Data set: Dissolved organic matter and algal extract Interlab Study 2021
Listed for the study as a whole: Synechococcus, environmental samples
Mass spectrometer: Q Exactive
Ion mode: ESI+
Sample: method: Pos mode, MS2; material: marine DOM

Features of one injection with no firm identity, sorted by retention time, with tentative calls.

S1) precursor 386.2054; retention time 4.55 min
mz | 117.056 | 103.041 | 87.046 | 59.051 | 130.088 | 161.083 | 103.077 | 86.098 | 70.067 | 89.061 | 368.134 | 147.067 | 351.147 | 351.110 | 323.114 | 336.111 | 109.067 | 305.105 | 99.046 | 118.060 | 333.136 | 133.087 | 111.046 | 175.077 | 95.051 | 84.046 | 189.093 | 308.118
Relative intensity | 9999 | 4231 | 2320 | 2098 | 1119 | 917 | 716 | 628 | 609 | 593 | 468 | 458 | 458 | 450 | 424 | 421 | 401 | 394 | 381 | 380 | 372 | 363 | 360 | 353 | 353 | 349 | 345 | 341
ann | C5H9O3+ | C4H7O3+ | C4H7O2+ | C3H7O+ | - | C7H13O4+ | C5H11O2+ | - | - | C4H9O2+ | - | C6H11O4+ | - | - | - | - | C7H9O+ | - | - | - | - | - | - | - | - | - | - | -
Result: C15H32NO10+; most likely C15H28O10 as [M+NH4]+. No structure assigned.
Structure candidates for C15H28O10 [M+NH4]+, most likely first: COC(=O)COCCOCCOCCOCCOCCOCC(=O)O 0.20 | not listed 0.80

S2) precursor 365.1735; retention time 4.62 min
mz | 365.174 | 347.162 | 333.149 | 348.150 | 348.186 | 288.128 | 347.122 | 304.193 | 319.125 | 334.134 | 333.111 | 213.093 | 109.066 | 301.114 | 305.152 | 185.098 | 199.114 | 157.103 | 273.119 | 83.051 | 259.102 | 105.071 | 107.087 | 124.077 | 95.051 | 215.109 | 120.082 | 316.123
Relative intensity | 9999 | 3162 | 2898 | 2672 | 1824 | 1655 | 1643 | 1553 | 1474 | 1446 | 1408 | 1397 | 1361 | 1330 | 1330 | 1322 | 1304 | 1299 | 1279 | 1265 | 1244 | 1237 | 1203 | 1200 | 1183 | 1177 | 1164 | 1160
ann | C18H25N2O6+ (precursor) | C18H23N2O5+ (H2O lost) | C17H21N2O5+ (CH4O lost) | - | - | C16H18NO4+ (C2H7NO2 lost) | - | - | - | - | - | C14H13O2+ | C7H9O+ | - | C16H21N2O4+ (C2H4O2 lost) | C13H13O+ | C14H15O+ | C12H13+ | - | C5H7O+ | - | C8H9+ | C8H11+ | C7H10NO+ | C6H7O+ | C14H15O2+ | C8H10N+ | -
Result: Best ion formula, uncertain: C18H25N2O6+.

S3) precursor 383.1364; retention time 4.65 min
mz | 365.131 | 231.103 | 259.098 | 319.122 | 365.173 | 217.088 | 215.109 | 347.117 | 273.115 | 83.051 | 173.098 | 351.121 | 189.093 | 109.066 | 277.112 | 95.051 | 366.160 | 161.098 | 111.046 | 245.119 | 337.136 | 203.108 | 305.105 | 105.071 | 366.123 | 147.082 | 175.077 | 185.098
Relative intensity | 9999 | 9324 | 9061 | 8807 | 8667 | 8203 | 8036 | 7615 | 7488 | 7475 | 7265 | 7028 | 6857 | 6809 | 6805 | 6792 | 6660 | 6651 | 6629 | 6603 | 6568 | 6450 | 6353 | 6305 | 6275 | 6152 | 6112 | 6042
ann | - | C14H15O3+ | - | C17H19O6+ (CH2O2 + H2O lost) | - | C13H13O3+ | C14H15O2+ | C18H19O7+ (2 H2O lost) | C16H17O4+ | C5H7O+ | C12H13O+ | - | C12H13O2+ | C7H9O+ | - | C6H7O+ | - | C11H13O+ | C6H7O2+ | C15H17O3+ | - | C13H15O2+ | C16H17O6+ (C2H6O3 lost) | C8H9+ | - | C10H11O+ | C11H11O2+ | C13H13O+
Result: C18H23O9+; most likely C18H22O9 as [M+H]+. No structure assigned.

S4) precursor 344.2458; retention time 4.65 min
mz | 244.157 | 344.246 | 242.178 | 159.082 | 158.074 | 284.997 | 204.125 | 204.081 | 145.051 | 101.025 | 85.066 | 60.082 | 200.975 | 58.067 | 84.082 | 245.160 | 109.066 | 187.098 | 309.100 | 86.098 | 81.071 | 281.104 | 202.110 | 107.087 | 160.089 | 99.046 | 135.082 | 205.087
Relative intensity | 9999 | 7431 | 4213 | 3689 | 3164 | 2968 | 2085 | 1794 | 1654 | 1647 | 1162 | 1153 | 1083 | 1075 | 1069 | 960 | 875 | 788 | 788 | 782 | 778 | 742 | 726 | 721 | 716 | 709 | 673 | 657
ann | C12H22NO4+ | C18H34NO5+ (precursor) | C13H24NO3+ | C11H11O+ | C11H10O+• | - | C9H18NO4+ | - | C6H9O4+ | C4H5O3+ | C5H9O+ | C3H10N+ | - | C3H8N+ | C5H10N+ | - | C7H9O+ | C9H15O4+ | - | C5H12N+ | C6H9+ | - | C9H16NO4+ | C8H11+ | - | C5H7O2+ | - | -
Result: Best ion formula, uncertain: C18H34NO5+.

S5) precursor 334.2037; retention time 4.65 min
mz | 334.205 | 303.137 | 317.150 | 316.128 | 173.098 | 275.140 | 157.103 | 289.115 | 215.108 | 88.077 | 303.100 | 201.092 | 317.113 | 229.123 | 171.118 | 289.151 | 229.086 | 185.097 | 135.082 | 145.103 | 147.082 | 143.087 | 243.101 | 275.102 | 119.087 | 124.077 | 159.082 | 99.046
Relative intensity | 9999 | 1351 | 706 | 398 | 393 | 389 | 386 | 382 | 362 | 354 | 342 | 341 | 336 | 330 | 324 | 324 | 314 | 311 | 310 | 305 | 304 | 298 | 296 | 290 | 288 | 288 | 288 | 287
ann | C19H28NO4+ (precursor) | - | - | - | C12H13O+ | - | C12H13+ | - | - | - | - | - | - | - | C13H15+ | - | - | C13H13O+ | - | - | C10H11O+ | C11H11+ | - | - | C9H11+ | - | C11H11O+ | C5H7O2+
Result: Best ion formula, uncertain: C19H28NO4+.

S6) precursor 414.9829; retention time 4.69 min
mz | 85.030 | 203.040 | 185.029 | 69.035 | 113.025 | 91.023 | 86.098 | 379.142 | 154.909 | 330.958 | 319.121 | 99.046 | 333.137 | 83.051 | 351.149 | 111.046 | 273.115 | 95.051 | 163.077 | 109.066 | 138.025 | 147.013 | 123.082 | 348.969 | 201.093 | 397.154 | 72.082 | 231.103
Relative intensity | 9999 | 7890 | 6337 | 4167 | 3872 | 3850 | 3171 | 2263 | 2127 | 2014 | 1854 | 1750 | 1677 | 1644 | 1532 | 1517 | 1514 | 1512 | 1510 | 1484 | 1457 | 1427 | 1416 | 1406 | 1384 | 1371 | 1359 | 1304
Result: Fragments with one fitting formula: 113.025 C5H5O3+, 111.046 C6H7O2+, 109.066 C7H9O+, 99.046 C5H7O2+, 95.051 C6H7O+, 86.098 C5H12N+, 85.030 C4H5O2+, 83.051 C5H7O+, 72.082 C4H10N+. Possible markers: 86.098 (leucine or isoleucine immonium).

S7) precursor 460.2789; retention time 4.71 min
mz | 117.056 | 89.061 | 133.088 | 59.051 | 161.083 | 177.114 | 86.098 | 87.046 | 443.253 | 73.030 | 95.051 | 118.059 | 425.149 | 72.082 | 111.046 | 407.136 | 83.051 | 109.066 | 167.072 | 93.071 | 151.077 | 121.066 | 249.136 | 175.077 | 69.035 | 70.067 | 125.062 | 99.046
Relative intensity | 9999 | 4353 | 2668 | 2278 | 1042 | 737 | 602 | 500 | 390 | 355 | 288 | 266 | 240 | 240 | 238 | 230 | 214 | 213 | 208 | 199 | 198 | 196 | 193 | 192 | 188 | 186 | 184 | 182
ann | C5H9O3+ | C4H9O2+ from *CCOCCO | - | C3H7O+ | C7H13O4+ | C8H17O4+ from *CCOCCOCCOCCO | - | C4H7O2+ | - | - | - | - | - | - | - | - | - | - | - | - | - | - | - | - | - | - | - | -
Result: [M+NH4]+ of C19H38O11, probably COC(=O)COCCOCCOCCOCCOCCOCCOCCOCCO. Class: Carboxylic acids and derivatives.
Structure candidates for C19H38O11 [M+NH4]+, most likely first: COC(=O)COCCOCCOCCOCCOCCOCCOCCOCCO 0.71 | O=C(O)CCOCCOCCOCCOCCOCCOCCOCCOCCO 0.05 | not listed 0.24

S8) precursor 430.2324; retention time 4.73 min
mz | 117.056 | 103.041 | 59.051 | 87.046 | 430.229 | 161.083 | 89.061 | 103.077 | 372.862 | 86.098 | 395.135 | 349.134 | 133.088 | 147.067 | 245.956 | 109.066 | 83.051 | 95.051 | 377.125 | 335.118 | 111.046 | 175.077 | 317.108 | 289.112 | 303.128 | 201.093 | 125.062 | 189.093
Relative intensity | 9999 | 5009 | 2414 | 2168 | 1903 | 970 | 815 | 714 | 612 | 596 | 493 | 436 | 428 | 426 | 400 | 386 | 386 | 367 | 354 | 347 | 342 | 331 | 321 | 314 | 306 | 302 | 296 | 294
ann | C5H9O3+ | C4H7O3+ | C3H7O+ | C4H7O2+ | C17H36NO11+ (precursor) | C7H13O4+ | C4H9O2+ | C5H11O2+ | - | - | - | - | - | C6H11O4+ | - | - | - | - | - | - | - | - | - | - | - | - | - | -
Result: Tentatively COC(=O)COCCOCCOCCOCCOCCOCCOCC(=O)O (C17H32O11, [M+NH4]+).
Structure candidates for C17H32O11 [M+NH4]+, most likely first: COC(=O)COCCOCCOCCOCCOCCOCCOCC(=O)O 0.52 | not listed 0.48

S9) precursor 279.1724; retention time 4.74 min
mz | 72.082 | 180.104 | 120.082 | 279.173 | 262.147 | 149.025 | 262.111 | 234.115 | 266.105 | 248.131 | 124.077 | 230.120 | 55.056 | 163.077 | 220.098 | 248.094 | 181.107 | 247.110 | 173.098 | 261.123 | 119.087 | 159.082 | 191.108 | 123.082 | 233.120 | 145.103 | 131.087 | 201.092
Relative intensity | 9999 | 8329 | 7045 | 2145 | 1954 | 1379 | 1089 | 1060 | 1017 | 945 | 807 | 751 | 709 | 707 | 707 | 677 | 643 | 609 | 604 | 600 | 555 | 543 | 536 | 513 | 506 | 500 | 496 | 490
ann | C4H10N+ | C10H14NO2+ (C5H9NO lost) | C8H10N+ | C15H23N2O3+ (precursor) | C15H20NO3+ (NH3 lost) | C8H5O3+ | - | C13H16NO3+ (C2H7N lost) | - | C14H18NO3+ (CH5N lost) | C7H10NO+ | C14H16NO2+ (CH7NO lost) | C4H7+ | C10H11O2+ | C12H14NO3+ (C3H9N lost) | - | - | - | C12H13O+ | - | C9H11+ | C11H11O+ | C12H15O2+ (C3H8N2O lost) | - | C14H17O3+ (CH6N2 lost) | - | C10H11+ | C13H13O2+ (C2H10N2O lost)
Result: [M+H]+ of C15H22N2O3; probably COC(=O)C(Cc1ccccc1)NC(=O)C(N)C(C)C or a near isomer. Class: Carboxylic acids and derivatives.
Structure candidates for C15H22N2O3 [M+H]+, most likely first: COC(=O)C(Cc1ccccc1)NC(=O)C(N)C(C)C 0.71 | not listed 0.29

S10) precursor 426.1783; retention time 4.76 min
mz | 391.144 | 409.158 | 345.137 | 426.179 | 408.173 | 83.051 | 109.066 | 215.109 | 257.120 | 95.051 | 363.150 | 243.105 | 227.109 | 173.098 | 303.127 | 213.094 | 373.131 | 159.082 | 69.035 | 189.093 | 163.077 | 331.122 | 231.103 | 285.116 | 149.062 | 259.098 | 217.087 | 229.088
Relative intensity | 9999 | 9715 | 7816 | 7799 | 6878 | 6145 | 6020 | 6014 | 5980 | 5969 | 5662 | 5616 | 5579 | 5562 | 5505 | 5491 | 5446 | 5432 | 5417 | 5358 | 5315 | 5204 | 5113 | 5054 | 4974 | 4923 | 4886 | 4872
ann | C20H23O8+ (H2O + NH3 lost) | - | C19H21O6+ (CH7NO3 lost) | C20H28NO9+ (precursor) | - | C5H7O+ | C7H9O+ | C14H15O2+ | C16H17O3+ | C6H7O+ | - | C15H15O3+ | C15H15O2+ | C12H13O+ | C17H19O5+ | C14H13O2+ | C20H21O7+ (2 H2O + NH3 lost) | C11H11O+ | C4H5O+ | C12H13O2+ | C10H11O2+ | C18H19O6+ (C2H9NO3 lost) | - | C17H17O4+ | C9H9O2+ | C15H15O4+ | C13H13O3+ | C14H13O3+
Result: Best ion formula, uncertain: C20H28NO9+.

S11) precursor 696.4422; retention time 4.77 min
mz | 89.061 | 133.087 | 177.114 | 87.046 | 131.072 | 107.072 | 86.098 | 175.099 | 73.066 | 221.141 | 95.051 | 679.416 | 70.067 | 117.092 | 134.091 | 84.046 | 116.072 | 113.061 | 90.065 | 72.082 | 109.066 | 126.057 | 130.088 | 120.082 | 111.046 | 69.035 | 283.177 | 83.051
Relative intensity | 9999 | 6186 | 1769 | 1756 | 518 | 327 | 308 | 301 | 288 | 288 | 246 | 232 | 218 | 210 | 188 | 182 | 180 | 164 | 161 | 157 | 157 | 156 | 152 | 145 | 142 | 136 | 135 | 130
ann | C4H9O2+ from *CCOCCO | - | C8H17O4+ from *CCOCCOCCOCCO | C4H7O2+ | C6H11O3+ | - | - | - | - | - | - | - | - | - | - | - | - | - | - | - | - | - | - | - | - | - | - | -
Result: [M+NH4]+ of C30H62O16, probably HO-PEG15-OH, OCCOCCOCCOCCOCCOCCOCCOCCOCCOCCOCCOCCOCCOCCOCCO.
Structure candidates for C30H62O16 [M+NH4]+, most likely first: HO-PEG15-OH, OCCOCCOCCOCCOCCOCCOCCOCCOCCOCCOCCOCCOCCOCCOCCO 0.88 | not listed 0.12

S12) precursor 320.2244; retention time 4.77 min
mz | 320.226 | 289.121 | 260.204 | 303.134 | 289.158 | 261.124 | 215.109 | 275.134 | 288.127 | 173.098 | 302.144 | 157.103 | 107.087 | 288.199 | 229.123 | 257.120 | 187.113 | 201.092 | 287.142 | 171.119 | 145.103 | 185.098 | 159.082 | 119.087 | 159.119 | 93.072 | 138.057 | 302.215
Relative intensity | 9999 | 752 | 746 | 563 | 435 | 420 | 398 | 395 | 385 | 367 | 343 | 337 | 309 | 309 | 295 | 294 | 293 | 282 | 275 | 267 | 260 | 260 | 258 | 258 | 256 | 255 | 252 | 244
ann | C19H30NO3+ (precursor) | - | C17H26NO+ (C2H4O2 lost) | - | - | - | - | - | - | C12H13O+ | - | C12H13+ | C8H11+ | C18H26NO2+ (CH4O lost) | - | - | C13H15O+ | - | - | C13H15+ | - | - | C11H11O+ | C9H11+ | C12H15+ | C7H9+ | C7H8NO2+ | C19H28NO2+ (H2O lost)
Result: Best ion formula, uncertain: C19H30NO3+.

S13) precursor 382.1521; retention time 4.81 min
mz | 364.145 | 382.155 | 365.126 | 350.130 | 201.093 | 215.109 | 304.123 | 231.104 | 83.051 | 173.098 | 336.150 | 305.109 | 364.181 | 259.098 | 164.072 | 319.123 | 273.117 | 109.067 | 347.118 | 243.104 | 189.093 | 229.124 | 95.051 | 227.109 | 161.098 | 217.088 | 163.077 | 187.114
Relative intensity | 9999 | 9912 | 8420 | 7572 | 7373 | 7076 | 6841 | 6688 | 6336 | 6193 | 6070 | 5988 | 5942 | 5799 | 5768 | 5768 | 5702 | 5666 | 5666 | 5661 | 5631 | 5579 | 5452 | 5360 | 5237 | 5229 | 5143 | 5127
ann | - | C18H24NO8+ (precursor) | C18H21O8+ (NH3 lost) | - | C13H13O2+ | C14H15O2+ | - | C14H15O3+ | C5H7O+ | C12H13O+ | - | - | - | C15H15O4+ | C9H10NO2+ | - | - | C7H9O+ | C18H19O7+ (H2O + NH3 lost) | C15H15O3+ | C12H13O2+ | C15H17O2+ | C6H7O+ | C15H15O2+ | C11H13O+ | C13H13O3+ | C10H11O2+ | C13H15O+
Result: The ion is C18H24NO8+.

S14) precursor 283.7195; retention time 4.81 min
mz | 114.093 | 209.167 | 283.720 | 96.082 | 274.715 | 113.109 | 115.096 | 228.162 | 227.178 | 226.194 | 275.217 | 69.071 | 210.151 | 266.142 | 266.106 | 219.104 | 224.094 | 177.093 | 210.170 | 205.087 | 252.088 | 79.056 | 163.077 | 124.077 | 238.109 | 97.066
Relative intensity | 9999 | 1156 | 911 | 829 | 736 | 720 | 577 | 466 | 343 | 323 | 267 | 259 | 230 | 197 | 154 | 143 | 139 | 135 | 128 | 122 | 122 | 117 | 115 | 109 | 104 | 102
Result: Not annotated.

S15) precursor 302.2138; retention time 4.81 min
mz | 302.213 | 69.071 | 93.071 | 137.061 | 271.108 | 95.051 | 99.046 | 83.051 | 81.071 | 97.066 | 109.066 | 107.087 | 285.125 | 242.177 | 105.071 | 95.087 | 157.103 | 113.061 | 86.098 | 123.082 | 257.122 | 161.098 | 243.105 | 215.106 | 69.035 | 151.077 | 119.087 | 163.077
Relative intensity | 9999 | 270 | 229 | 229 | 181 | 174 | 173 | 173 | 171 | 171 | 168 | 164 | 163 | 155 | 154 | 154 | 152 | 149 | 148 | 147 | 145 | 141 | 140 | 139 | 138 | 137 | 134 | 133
ann | C19H28NO2+ (precursor) | C5H9+ | C7H9+ | C8H9O2+ | - | C6H7O+ | C5H7O2+ | C5H7O+ | C6H9+ | C6H9O+ | C7H9O+ | C8H11+ | - | - | C8H9+ | C7H11+ | C12H13+ | C6H9O2+ | - | - | - | C11H13O+ | - | - | C4H5O+ | C9H11O2+ | C9H11+ | C10H11O2+
Result: Best ion formula, uncertain: C19H28NO2+.

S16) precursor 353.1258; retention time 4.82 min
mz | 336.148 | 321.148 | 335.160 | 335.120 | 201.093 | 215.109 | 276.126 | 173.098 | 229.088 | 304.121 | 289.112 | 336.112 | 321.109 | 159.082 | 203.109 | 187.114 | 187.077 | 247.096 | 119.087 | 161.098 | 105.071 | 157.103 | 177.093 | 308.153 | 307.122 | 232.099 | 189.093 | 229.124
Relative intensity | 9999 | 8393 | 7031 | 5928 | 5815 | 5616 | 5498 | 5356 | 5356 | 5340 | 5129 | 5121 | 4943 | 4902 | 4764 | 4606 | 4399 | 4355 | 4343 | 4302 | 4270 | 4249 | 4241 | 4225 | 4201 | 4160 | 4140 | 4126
ann | - | - | - | - | C13H13O2+ | C14H15O2+ | - | C12H13O+ | C14H13O3+ | - | C16H17O5+ (CH2O2 + H2O lost) | - | - | C11H11O+ | C13H15O2+ | C13H15O+ | C12H11O2+ | - | C9H11+ | C11H13O+ | C8H9+ | C12H13+ | C11H13O2+ | - | C16H19O6+ (CH2O2 lost) | - | C12H13O2+ | C15H17O2+
Result: C17H21O8+; most likely C17H20O8 as [M+H]+. No structure assigned.

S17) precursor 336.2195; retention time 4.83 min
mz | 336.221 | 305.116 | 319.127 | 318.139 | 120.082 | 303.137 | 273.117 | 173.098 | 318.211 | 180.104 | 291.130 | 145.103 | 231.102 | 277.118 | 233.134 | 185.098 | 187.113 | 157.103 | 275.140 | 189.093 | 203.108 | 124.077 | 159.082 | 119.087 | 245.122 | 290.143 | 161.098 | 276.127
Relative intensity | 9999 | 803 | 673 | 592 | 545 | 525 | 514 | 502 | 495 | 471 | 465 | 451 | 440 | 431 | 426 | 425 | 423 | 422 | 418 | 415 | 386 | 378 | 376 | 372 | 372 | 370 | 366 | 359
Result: The ion is C19H30NO4+.

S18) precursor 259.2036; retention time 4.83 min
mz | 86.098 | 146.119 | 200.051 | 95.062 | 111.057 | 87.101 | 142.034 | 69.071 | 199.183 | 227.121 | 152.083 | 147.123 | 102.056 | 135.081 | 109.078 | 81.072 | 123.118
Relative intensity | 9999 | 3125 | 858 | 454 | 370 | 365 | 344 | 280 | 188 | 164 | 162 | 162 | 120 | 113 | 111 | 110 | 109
ann | C5H12N+ | C7H16NO2+ | - | C5H7N2+ | - | - | - | - | - | - | - | - | - | - | - | - | -
Result: Tentatively Leu-leu-ome, COC(=O)C(CC(C)C)NC(=O)C(N)CC(C)C or a related isomer (C13H26N2O3, [M+H]+). Class: Carboxylic acids and derivatives.
Structure candidates for C13H26N2O3 [M+H]+, most likely first: Leu-leu-ome, COC(=O)C(CC(C)C)NC(=O)C(N)CC(C)C 0.51 | not listed 0.49

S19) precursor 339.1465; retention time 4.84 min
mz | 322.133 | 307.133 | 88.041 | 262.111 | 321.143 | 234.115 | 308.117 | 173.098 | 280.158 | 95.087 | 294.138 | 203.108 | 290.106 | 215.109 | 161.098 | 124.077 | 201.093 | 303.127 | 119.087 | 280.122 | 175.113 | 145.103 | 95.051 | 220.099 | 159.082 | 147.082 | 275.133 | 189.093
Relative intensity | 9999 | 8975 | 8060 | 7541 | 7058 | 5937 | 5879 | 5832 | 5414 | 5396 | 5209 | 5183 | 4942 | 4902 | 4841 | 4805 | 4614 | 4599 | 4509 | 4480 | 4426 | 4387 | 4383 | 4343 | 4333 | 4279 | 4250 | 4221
ann | - | - | - | - | - | - | - | C12H13O+ | - | C7H11+ | - | C13H15O2+ | - | C14H15O2+ | C11H13O+ | - | C13H13O2+ | C17H19O5+ (2 H2O lost) | C9H11+ | - | C12H15O+ | - | C6H7O+ | - | C11H11O+ | C10H11O+ | - | C12H13O2+
Result: Best ion formula, uncertain: C17H23O7+.
